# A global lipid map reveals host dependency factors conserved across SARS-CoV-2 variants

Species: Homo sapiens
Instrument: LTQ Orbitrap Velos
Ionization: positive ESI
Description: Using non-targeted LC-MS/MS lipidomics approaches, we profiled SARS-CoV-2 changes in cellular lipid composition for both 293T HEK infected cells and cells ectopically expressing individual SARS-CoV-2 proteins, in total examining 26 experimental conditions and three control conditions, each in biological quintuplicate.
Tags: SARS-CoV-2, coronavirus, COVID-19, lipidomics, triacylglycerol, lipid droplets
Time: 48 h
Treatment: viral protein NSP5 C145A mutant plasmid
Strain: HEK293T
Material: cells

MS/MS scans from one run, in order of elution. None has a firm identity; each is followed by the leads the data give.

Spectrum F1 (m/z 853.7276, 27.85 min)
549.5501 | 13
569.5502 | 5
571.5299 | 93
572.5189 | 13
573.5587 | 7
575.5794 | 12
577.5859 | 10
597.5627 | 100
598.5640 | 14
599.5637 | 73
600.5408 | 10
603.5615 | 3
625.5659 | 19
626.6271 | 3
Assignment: Ion formula probably C53H98NaO6+.
Fragment ions: 571.5299 = C35H71O5+; 572.5189 = C38H68O3+•; 573.5587 = C37H74NaO2+; 575.5794 = C39H75O2+; 597.5627 = C41H73O2+; 599.5637 = C37H75O5+

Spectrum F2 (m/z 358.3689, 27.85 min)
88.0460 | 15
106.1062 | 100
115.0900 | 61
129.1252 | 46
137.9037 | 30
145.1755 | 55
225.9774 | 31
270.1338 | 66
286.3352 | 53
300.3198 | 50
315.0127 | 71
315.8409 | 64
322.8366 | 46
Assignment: Ion formula probably C22H48NO2+. Much of the strong signal is not assigned to this ion.

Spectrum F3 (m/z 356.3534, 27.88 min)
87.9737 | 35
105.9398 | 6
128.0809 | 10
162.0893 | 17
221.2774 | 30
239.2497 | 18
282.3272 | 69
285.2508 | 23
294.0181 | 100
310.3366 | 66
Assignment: Ion formula probably C22H46NO2+. Much of the strong signal is not assigned to this ion.
